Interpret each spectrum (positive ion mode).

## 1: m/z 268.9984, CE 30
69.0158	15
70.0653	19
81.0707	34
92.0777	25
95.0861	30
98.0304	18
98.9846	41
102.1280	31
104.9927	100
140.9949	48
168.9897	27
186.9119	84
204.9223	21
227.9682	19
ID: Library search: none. No confident formula. The spectrum may be mixed. RT = 13.8 min

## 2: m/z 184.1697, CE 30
69.0707	19	C5H9+ (loss of C6H13NO)
71.0498	11	C4H7O+ (loss of C7H15N)
71.0863	59	C5H11+ (loss of C6H11NO)
72.0815	19	C4H10N+ (loss of C7H12O)
80.0624	12
81.0706	18	C6H9+ (loss of C5H13NO)
83.0858	11	C6H11+ (loss of C5H11NO)
84.0816	34	C5H10N+ (loss of C6H12O)
86.0970	100	C5H12N+ (loss of C6H10O)
91.0145	13
98.0969	39	C6H12N+ (loss of C5H10O)
98.9843	14
100.1125	68	C6H14N+ (loss of C5H8O)
104.9929	18
113.1075	29
123.1171	12	C9H15+ (loss of C2H7NO)
124.1121	43	C8H14N+ (loss of C3H8O)
124.9376	31
125.1071	41
126.0911	23	C7H12NO+ (loss of C4H10)
142.1227	53	C8H16NO+ (loss of C3H6)
142.9482	87
144.9274	16
184.1692	57	C11H22NO+ precursor
ID: C11H22NO+; most likely C11H21NO as [M+H]+. No structure assigned. The spectrum may be mixed. RT = 13.8 min.
Candidates for C11H21NO [M+H]+, with the chance of each: 10% 1-piperidin-1-ylhexan-1-one, CCCCCC(=O)N1CCCCC1 | 5% C=CCCCNC(=O)C(C)C(C)C (in silico) | 85% not listed

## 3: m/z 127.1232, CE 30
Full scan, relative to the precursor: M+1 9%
56.0504	16	C3H6N+ (loss of C4H9N)
58.0660	80	C3H8N+ (loss of C4H7N)
70.0659	21	C4H8N+ (loss of C3H7N)
72.0815	4
84.0814	5	C5H10N+ (loss of C2H5N)
86.0971	5	C5H12N+ (loss of C2H3N)
88.1127	100	C5H14N+ (loss of C2HN)
99.0809	9
110.0968	5	C7H12N+ (loss of NH3)
124.1122	7
125.1075	9
127.1231	92	C7H15N2+ precursor
ID: C7H15N2+; most likely C7H14N2 as [M+H]+. No structure assigned. RT = 13.9 min

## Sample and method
Species: Homo sapiens
Mass spectrometer: Thermo Q Exactive Orbitrap
Study design: Untargeted lipidomics of three human cell types (THP1, K562 and mobilized peripheral blood CD34+ cells) at baseline, focusing on phospholipids relevant to endosomal antiviral immunity. The design compares cell types, each with three replicates, in both ionisation polarities.
Sample: material: cultured cells; strain: mobilized peripheral blood CD34+ cells; chromatography: Reversed phase; ACQUITY UPLC HSS T3 (150 x 2.1mm,1.8um); group: mPB-CD34+
Data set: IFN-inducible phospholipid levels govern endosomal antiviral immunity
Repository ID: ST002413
